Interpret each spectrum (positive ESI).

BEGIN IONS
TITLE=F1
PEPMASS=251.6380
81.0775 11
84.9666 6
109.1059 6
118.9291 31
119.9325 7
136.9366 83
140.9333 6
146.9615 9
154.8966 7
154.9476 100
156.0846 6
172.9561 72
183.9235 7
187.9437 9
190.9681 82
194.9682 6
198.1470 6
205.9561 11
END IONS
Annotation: Reads as inorganic or metal-containing ion. Confidence 0.80. RT = 188 s

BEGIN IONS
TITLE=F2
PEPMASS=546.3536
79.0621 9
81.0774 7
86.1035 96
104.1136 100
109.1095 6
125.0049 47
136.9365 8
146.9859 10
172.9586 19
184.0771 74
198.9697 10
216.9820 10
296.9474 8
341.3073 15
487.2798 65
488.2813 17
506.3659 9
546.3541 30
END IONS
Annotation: Ion formula probably C26H54NNaO7P+. Some main peaks are unassigned, so the spectrum may be mixed. RT = 196 s

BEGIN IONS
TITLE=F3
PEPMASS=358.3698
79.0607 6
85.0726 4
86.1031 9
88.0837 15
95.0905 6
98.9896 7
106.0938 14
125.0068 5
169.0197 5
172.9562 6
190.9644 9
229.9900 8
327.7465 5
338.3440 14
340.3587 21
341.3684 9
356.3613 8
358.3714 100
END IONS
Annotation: Ion formula probably C22H48NO2+. RT = 189 s

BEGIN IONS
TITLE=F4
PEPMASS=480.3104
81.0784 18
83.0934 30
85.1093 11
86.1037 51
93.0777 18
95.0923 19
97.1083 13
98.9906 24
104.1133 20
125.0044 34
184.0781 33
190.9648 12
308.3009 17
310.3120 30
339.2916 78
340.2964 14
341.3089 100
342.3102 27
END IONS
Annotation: Ion formula probably C23H47NO7P+. RT = 190 s

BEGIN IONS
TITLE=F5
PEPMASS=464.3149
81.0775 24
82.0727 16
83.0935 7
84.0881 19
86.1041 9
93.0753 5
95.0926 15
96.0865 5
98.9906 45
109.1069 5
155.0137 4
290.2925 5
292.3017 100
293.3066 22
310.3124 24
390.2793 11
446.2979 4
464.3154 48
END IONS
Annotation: Probably LPE O-18:2, C23H46NO6P, as [M+H]+. RT = 189 s

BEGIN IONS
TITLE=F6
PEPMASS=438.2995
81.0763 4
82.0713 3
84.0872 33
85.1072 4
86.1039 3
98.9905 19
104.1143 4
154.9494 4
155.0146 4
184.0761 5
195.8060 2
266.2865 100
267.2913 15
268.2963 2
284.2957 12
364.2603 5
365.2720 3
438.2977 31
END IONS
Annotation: Likely formula C21H44NO6P ([M+H]+, ion C21H45NO6P+). This scan alone may not settle the call. Confidence 0.77. RT = 185 s.
Annotated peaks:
266.2865 = C18H36N+
284.2957 = C18H38NO+
364.2603 = C18H39NO4P+ (C3H6O2 lost)
438.2977 = precursor

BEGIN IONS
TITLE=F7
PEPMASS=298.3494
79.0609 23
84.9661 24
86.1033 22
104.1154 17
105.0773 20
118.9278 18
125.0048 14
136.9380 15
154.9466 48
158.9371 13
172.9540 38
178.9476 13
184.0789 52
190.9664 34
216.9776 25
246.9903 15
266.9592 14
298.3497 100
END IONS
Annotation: Ion formula C20H44N+; adduct and structure open. Possibly formed in the source. Some main peaks are unassigned, so the spectrum may be mixed. RT = 198 s

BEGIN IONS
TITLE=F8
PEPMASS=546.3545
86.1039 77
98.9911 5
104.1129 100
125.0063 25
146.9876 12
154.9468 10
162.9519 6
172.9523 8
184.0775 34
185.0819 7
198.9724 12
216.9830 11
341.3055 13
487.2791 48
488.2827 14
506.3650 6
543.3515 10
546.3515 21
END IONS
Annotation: Ion formula probably C26H54NNaO7P+. Some main peaks are unassigned, so the spectrum may be mixed. RT = 194 s

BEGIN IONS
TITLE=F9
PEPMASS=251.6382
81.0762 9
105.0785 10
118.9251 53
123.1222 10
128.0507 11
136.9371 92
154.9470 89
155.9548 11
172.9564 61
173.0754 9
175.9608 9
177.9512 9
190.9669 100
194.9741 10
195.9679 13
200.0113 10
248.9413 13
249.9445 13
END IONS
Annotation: Reads as inorganic or metal-containing ion. Confidence 0.80. RT = 189 s

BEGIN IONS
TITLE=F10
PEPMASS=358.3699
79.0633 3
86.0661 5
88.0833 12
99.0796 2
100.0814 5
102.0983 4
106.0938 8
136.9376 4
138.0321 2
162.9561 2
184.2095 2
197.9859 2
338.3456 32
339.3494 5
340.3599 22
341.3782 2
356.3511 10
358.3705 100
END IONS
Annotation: Ion formula probably C22H48NO2+. This scan alone may not settle the call. RT = 187 s

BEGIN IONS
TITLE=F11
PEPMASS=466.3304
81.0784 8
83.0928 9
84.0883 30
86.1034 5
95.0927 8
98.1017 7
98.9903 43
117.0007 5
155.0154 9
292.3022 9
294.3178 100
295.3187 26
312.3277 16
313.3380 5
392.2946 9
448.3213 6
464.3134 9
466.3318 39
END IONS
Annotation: A weak lead: LPE O-18:1, C23H48NO6P, [M+H]+. Confidence 0.58. RT = 199 s.
Annotated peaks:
292.3022 = C20H38N+
294.3178 = C20H40N+
312.3277 = C20H42NO+
392.2946 = C20H43NO4P+ (C3H6O2 lost)
448.3213 = C23H47NO5P+ (H2O lost)
466.3318 = precursor

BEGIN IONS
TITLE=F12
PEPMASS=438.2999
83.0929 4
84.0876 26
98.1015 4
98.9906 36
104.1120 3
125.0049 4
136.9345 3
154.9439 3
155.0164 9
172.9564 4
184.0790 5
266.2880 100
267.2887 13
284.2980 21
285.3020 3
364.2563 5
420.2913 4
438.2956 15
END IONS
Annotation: Ion formula probably C21H45NO6P+. RT = 184 s

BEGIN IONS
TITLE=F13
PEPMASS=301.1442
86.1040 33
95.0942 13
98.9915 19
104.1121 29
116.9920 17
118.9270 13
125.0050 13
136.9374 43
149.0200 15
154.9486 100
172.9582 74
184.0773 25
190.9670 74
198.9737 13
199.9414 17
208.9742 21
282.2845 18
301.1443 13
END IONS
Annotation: Formula: undetermined. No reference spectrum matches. RT = 200 s

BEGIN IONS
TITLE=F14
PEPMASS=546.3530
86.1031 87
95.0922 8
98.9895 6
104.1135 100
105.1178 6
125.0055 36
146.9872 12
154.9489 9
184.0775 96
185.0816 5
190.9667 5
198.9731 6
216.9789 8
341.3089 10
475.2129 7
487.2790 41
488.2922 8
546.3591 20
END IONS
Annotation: Ion formula probably C28H53NO7P+. Some main peaks are unassigned, so the spectrum may be mixed. RT = 197 s

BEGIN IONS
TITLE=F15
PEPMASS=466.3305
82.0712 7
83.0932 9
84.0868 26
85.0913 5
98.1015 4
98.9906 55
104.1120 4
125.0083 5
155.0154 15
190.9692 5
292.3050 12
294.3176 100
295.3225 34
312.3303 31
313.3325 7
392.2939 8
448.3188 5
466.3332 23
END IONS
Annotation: A weak lead: LPE O-18:1, C23H48NO6P, [M+H]+. This scan alone may not settle the call. Confidence 0.54. RT = 200 s.
Annotated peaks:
294.3176 = C20H40N+
312.3303 = C20H42NO+
392.2939 = C20H43NO4P+ (C3H6O2 lost)
448.3188 = C23H47NO5P+ (H2O lost)
466.3332 = precursor

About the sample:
Sample origin: Mus musculus
Instrument: impact
Time: 8 weeks post-infection
Treatment: uninfected control
Extract: organic (dichloromethane:methanol 3:1)
Material: ear tissue, lesion-adjacent edge or matched edge
Study: Leishmania major ear infection Apr 2017
